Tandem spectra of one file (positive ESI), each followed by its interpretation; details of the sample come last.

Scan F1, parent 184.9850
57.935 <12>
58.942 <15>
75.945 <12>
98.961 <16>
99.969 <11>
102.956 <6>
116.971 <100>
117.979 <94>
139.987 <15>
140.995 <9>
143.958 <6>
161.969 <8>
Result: Reads as inorganic or metal-containing ion. Estimated probability 0.80. RT 7.3 min. Energy setting: 35.

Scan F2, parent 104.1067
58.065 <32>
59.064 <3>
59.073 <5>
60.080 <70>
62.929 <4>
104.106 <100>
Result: [M]+ of C5H14NO; best candidate, uncertain: Choline, C[N+](C)(C)CCO. Class: Organonitrogen compounds. Estimated probability 0.58. RT 7.4 min. Energy setting: 35.
Candidates for C5H14NO [M]+, with the chance of each: Choline, C[N+](C)(C)CCO, p=0.58; not listed, p=0.42
Fragment ions: m/z 104.106 C5H14NO+ precursor; m/z 60.080 C3H10N+ loss of C2H4O; m/z 58.065 C3H8N+ loss of C2H6O

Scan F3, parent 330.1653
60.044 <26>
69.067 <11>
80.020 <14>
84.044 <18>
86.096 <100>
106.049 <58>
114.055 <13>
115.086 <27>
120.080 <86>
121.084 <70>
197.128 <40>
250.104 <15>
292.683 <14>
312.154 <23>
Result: Composition C14H24N3O6+; not identified further. This scan alone may not settle the call. Estimated probability 0.98. RT 7.4 min. Energy setting: 35.
Candidates, with the chance of each: Glu-Leu-Ser, CC(C)CC(NC(=O)C(N)CCC(=O)O)C(=O)NC(CO)C(=O)O as [M+H-H2O]+, p=0.11; CC(C)CC(NC(=O)C1CCC(=O)N1)C(=O)NC(CO)C(=O)O as [M+H]+ (in silico), p=0.07; Glu-Ile-Ser, CCC(C)C(NC(=O)C(N)CCC(=O)O)C(=O)NC(CO)C(=O)O as [M+H-H2O]+, p=0.03; not listed, p=0.79
Fragment ions: m/z 312.154 C14H22N3O5+ loss of H2O; m/z 197.128 C10H17N2O2+ loss of C4H7NO4; m/z 120.080 C8H10N+; m/z 115.086 C5H11N2O+; m/z 114.055 C5H8NO2+; m/z 106.049 C3H8NO3+; m/z 86.096 C5H12N+; m/z 84.044 C4H6NO+; m/z 60.044 C2H6NO+

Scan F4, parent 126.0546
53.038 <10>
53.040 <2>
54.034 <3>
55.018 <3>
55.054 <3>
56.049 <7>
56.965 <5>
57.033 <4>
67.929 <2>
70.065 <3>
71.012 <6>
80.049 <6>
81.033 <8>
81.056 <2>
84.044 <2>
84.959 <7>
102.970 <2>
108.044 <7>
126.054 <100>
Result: Likely formula C6H7NO2 ([M+H]+, ion C6H8NO2+). Estimated probability 0.76. RT 7.4 min. Energy setting: 35.
Candidates for C6H7NO2 [M+H]+, with the chance of each: 2-methyl-4H-1,4-oxazepin-5-one, CC1=CNC(=O)C=CO1, p=0.05; 5-hydroxy-2-methyl-3H-pyridin-4-one, CC1=NC=C(O)C(=O)C1, p=0.04; 5-hydroxy-6-methyl-3H-pyridin-4-one, CC1=C(O)C(=O)CC=N1, p=0.03; not listed, p=0.88
Fragment ions: m/z 126.054 C6H8NO2+ precursor; m/z 108.044 C6H6NO+ loss of H2O; m/z 84.044 C4H6NO+ loss of C2H2O; m/z 81.033 C5H5O+ loss of CH3NO; m/z 80.049 C5H6N+ loss of CH2O2; m/z 71.012 C3H3O2+ loss of C3H5N; m/z 70.065 C4H8N+ loss of C2O2; m/z 57.033 C3H5O+ loss of C3H3NO; m/z 56.049 C3H6N+ loss of C3H2O2; m/z 55.054 C4H7+ loss of C2HNO2; m/z 55.018 C3H3O+ loss of C3H5NO; m/z 54.034 C3H4N+ loss of C3H4O2; m/z 53.038 C4H5+ loss of C2H3NO2

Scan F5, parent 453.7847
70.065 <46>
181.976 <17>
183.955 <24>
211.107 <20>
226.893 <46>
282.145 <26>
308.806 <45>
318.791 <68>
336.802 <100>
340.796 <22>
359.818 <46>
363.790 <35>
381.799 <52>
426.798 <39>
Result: Reads as inorganic or metal-containing ion. Estimated probability 0.80. RT 7.4 min. Energy setting: 35.

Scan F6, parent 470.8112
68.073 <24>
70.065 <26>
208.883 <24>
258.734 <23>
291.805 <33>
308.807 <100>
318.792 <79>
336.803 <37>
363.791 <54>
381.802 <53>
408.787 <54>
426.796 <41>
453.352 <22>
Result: Reads as inorganic or metal-containing ion. Estimated probability 0.80. RT 7.4 min. Energy setting: 35.

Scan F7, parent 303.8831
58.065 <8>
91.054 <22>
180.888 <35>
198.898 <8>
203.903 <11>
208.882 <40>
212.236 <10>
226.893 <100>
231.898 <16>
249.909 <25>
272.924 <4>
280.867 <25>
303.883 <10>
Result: Reads as inorganic or metal-containing ion. Estimated probability 0.80. RT 7.4 min. Energy setting: 35.

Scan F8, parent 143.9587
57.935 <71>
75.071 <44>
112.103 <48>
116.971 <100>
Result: Reads as inorganic or metal-containing ion. This scan alone may not settle the call. Estimated probability 0.78. RT 7.4 min. Energy setting: 35.

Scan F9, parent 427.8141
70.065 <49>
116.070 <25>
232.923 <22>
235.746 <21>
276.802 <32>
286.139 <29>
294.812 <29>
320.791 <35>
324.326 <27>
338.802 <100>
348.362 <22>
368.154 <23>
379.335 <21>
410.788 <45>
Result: Ion formula probably C7H4BrKNO9S2+. This scan alone may not settle the call. Some main peaks are unassigned, so the spectrum may be mixed. The spectrum may be mixed. RT 7.4 min. Energy setting: 35.

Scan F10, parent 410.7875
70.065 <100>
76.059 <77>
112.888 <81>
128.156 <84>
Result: Reads as inorganic or metal-containing ion. This scan alone may not settle the call. Estimated probability 0.78. The spectrum may be mixed. RT 7.4 min. Energy setting: 35.

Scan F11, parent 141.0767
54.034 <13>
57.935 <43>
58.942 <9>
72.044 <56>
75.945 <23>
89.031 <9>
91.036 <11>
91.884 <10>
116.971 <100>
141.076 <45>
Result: Ion formula probably C5H9N4O+. This scan alone may not settle the call. Some main peaks are unassigned, so the spectrum may be mixed. RT 7.4 min. Energy setting: 35.

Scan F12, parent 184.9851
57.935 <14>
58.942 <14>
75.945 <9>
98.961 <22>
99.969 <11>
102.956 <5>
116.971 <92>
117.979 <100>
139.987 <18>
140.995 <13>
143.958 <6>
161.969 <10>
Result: Reads as inorganic or metal-containing ion. Estimated probability 0.80. RT 7.4 min. Energy setting: 35.

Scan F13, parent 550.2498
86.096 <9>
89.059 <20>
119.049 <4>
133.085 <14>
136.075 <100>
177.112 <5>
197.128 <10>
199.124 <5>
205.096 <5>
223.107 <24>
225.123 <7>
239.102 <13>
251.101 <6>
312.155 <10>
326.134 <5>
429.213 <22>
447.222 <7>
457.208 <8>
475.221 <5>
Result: Likely formula C25H35N5O9 ([M+H]+, ion C25H36N5O9+). Class: Polypeptides. Estimated probability 0.89. RT 7.4 min. Energy setting: 35.
Fragment ions: m/z 457.208 C23H29N4O6+ loss of C2H7NO3; m/z 447.222 C22H31N4O6+ loss of C3H5NO3; m/z 251.101 C12H15N2O4+; m/z 239.102 C11H15N2O4+; m/z 225.123 C11H17N2O3+; m/z 223.107 C11H15N2O3+; m/z 205.096 C11H13N2O2+; m/z 197.128 C10H17N2O2+; m/z 136.075 C8H10NO+; m/z 133.085 C6H13O3+; m/z 119.049 C8H7O+; m/z 89.059 C4H9O2+; m/z 86.096 C5H12N+

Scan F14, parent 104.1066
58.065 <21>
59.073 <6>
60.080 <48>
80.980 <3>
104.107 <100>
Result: [M]+ of C5H14NO; best candidate, uncertain: Choline, C[N+](C)(C)CCO. Estimated probability 0.58. RT 7.4 min. Energy setting: 35.
Candidates for C5H14NO [M]+, with the chance of each: Choline, C[N+](C)(C)CCO, p=0.58; not listed, p=0.42
Fragment ions: m/z 104.107 C5H14NO+ precursor; m/z 60.080 C3H10N+ loss of C2H4O; m/z 58.065 C3H8N+ loss of C2H6O

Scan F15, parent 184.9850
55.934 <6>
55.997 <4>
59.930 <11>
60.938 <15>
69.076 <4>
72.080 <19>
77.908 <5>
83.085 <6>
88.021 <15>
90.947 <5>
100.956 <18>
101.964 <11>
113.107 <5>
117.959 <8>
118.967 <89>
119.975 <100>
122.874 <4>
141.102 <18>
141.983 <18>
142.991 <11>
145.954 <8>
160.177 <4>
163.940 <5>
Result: Reads as inorganic or metal-containing ion. Estimated probability 0.80. RT 7.4 min. Energy setting: 35.

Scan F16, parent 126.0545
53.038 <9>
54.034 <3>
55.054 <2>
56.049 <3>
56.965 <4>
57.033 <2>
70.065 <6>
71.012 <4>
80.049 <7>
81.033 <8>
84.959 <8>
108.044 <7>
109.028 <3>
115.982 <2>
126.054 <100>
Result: Likely formula C6H7NO2 ([M+H]+, ion C6H8NO2+). Estimated probability 0.76. RT 7.4 min. Energy setting: 35.
Candidates for C6H7NO2 [M+H]+, with the chance of each: 2-methyl-4H-1,4-oxazepin-5-one, CC1=CNC(=O)C=CO1, p=0.05; 5-hydroxy-2-methyl-3H-pyridin-4-one, CC1=NC=C(O)C(=O)C1, p=0.04; 5-hydroxy-6-methyl-3H-pyridin-4-one, CC1=C(O)C(=O)CC=N1, p=0.03; not listed, p=0.88
Fragment ions: m/z 126.054 C6H8NO2+ precursor; m/z 109.028 C6H5O2+ loss of NH3; m/z 108.044 C6H6NO+ loss of H2O; m/z 81.033 C5H5O+ loss of CH3NO; m/z 80.049 C5H6N+ loss of CH2O2; m/z 71.012 C3H3O2+ loss of C3H5N; m/z 70.065 C4H8N+ loss of C2O2; m/z 57.033 C3H5O+ loss of C3H3NO; m/z 56.049 C3H6N+ loss of C3H2O2; m/z 55.054 C4H7+ loss of C2HNO2; m/z 54.034 C3H4N+ loss of C3H4O2; m/z 53.038 C4H5+ loss of C2H3NO2

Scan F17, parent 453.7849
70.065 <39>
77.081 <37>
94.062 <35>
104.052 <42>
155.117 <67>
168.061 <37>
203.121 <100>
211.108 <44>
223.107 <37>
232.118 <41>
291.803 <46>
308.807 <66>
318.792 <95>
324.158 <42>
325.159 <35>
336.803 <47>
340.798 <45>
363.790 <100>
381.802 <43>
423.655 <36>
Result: Reads as inorganic or metal-containing ion. This scan alone may not settle the call. Estimated probability 0.78. RT 7.4 min. Energy setting: 35.

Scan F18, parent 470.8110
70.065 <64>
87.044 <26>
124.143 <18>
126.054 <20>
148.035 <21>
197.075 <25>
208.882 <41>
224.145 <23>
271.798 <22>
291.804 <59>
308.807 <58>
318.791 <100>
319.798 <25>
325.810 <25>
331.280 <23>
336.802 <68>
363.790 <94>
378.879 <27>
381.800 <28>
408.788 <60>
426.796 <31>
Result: Reads as inorganic or metal-containing ion. Estimated probability 0.80. RT 7.4 min. Energy setting: 35.

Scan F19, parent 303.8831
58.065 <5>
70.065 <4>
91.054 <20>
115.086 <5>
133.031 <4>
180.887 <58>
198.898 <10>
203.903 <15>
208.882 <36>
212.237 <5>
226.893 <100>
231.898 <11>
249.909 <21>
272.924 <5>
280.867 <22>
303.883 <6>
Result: Reads as inorganic or metal-containing ion. Estimated probability 0.80. RT 7.4 min. Energy setting: 35.

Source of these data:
Source: Homo sapiens
MS platform: Obitrap ID-X Tribrid
Study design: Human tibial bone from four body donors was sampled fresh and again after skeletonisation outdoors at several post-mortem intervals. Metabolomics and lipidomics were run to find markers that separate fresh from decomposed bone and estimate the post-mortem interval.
Clinical group: deceased body donor
Method: HILIC, positive ESI, metabolomics
Decomposition stage: Fresh
Material: tibial bone
Time: 2-10 days (fresh, pre-placement)
Project: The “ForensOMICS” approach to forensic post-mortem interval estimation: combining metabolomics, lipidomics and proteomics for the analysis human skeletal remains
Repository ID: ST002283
